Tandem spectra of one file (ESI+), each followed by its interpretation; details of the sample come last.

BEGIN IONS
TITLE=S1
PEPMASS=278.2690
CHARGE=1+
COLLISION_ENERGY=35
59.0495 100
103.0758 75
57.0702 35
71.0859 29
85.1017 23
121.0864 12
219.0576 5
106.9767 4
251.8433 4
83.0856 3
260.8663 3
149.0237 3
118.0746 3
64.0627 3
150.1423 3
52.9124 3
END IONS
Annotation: [M+NH4]+ of C15H32O3; a weak lead is 1-[2-(2-methoxyethoxy)ethoxy]decane, CCCCCCCCCCOCCOCCOC or something close to it. Likely class: Organooxygen compounds. Confidence 0.52. Elutes at 1358 s.
Structure candidates for C15H32O3 [M+NH4]+, most likely first: 1-[2-(2-methoxyethoxy)ethoxy]decane, CCCCCCCCCCOCCOCCOC 0.52 | 2-(1-decoxypropan-2-yloxy)ethanol, CCCCCCCCCCOCC(C)OCCO 0.04 | something else 0.44
Peak assignments: m/z 121.0864 C5H13O3+ (C10H23N lost) | m/z 103.0758 C5H11O2+ (C10H25NO lost) | m/z 85.1017 C6H13+ (C9H23NO3 lost) | m/z 71.0859 C5H11+ | m/z 59.0495 C3H7O+ | m/z 57.0702 C4H9+

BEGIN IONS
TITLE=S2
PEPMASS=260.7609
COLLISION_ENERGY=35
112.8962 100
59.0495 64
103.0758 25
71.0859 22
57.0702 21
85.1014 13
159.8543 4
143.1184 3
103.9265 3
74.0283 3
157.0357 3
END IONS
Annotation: Small ions: 59.0495 C3H7O+, 57.0702 C4H9+. Formula: undetermined. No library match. The spectrum may be mixed. Elutes at 1354 s.

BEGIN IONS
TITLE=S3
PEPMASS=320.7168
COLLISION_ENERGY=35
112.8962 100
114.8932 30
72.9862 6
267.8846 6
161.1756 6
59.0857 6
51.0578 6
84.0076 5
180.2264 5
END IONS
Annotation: Likely inorganic or metal-containing ion. Confidence 0.65. Elutes at 1355 s.

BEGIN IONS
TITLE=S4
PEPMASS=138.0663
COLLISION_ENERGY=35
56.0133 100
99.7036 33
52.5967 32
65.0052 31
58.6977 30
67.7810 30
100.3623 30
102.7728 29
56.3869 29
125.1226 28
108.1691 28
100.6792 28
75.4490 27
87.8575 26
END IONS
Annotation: Ion formula C6H8N3O+; adduct and structure open. Some main peaks are unassigned, so the spectrum may be mixed. Elutes at 1356 s.

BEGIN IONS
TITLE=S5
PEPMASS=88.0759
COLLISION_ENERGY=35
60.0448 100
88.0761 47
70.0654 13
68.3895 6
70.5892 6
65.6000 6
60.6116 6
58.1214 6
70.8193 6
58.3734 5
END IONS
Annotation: C4H10NO+; most likely C4H9NO as [M+H]+. No structure assigned. Confidence 0.78. Elutes at 1354 s.
Structure candidates for C4H9NO [M+H]+, most likely first: N-ethylacetamide, CCNC(C)=O 0.27 | Butyramide, CCCC(N)=O 0.08 | something else 0.65
Peak assignments: m/z 88.0761 C4H10NO+ precursor | m/z 70.0654 C4H8N+ (H2O lost) | m/z 60.0448 C2H6NO+ (C2H4 lost)

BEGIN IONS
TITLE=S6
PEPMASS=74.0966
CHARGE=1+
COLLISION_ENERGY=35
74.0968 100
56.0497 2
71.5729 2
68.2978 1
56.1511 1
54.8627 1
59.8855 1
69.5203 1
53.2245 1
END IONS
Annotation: Tentative composition C4H12N+. A better scan would help confirm this. Elutes at 1358 s.

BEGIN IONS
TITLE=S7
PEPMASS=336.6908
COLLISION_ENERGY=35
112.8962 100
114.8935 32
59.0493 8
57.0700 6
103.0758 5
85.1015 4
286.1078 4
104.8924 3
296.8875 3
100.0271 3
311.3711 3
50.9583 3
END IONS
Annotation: Likely inorganic or metal-containing ion. Confidence 0.80. Elutes at 1353 s.

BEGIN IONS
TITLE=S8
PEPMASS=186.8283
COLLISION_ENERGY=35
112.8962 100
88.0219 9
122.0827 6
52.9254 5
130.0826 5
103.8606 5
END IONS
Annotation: Likely inorganic or metal-containing ion. A better scan would help confirm this. Confidence 0.78. Elutes at 1355 s.

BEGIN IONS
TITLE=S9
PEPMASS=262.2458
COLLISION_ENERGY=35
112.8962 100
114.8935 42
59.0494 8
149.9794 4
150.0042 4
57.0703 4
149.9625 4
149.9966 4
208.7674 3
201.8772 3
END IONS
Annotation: Ion formula C15H33O3+; adduct and structure open. The selected precursor is its M+1 isotope peak. The spectrum may be mixed. Elutes at 1355 s.

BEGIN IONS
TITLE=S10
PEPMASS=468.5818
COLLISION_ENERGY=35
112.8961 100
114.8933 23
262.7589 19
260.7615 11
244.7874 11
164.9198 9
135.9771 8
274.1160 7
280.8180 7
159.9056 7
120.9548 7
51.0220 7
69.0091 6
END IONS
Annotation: Likely inorganic or metal-containing ion. Confidence 0.80. Elutes at 1357 s.

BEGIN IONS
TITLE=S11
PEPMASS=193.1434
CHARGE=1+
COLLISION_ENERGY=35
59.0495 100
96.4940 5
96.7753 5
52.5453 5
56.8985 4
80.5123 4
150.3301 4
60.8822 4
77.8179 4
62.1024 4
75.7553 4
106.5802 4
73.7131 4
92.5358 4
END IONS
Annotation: Ion formula C9H21O4+; adduct and structure open. A better scan would help confirm this. Confidence 0.96. Elutes at 1359 s.
Structure candidates for C9H20O4 [M+H]+, most likely first: 2-[2-(2-hydroxypropoxy)propoxy]propan-1-ol, CC(O)COC(C)COC(C)CO 0.30 | 3-[3-(3-hydroxypropoxy)propoxy]propan-1-ol, OCCCOCCCOCCCO 0.10 | CC(CO)OCCCOCCCO (in silico) 0.03 | something else 0.57
Peak assignments: m/z 59.0495 C3H7O+ (C6H14O3 lost)

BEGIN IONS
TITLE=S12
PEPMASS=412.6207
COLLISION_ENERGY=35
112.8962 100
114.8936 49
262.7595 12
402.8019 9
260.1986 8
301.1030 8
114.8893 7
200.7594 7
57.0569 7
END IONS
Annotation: Likely inorganic or metal-containing ion. Confidence 0.65. Elutes at 1356 s.

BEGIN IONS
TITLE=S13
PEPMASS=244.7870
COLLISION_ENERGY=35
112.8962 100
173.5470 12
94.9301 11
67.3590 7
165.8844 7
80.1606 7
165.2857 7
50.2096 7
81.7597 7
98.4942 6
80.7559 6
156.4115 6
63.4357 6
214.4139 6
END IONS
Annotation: Likely inorganic or metal-containing ion. A better scan would help confirm this. Confidence 0.78. Elutes at 1355 s.

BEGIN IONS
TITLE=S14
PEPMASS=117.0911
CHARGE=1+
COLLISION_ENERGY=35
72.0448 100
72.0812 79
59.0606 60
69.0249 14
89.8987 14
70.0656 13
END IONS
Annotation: Small ions: 72.0812 C4H10N+, 72.0448 C3H6NO+, 70.0656 C4H8N+, 59.0606 C2H7N2+. Formula: undetermined. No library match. The spectrum may be mixed. Elutes at 1357 s.

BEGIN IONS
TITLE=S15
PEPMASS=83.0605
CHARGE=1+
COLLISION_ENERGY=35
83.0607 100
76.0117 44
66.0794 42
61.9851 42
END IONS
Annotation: Tentative composition C4H7N2+. Some main peaks are unassigned, so the spectrum may be mixed. Elutes at 1354 s.

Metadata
Organism or sample type: Vibrio cholerae
MS platform: Thermo Fusion Orbitrap
Run details: genotype: wild type; strain: N16961 background; method: hilic pos; material: bacterial cells; sample source: Bacterial origin
Project: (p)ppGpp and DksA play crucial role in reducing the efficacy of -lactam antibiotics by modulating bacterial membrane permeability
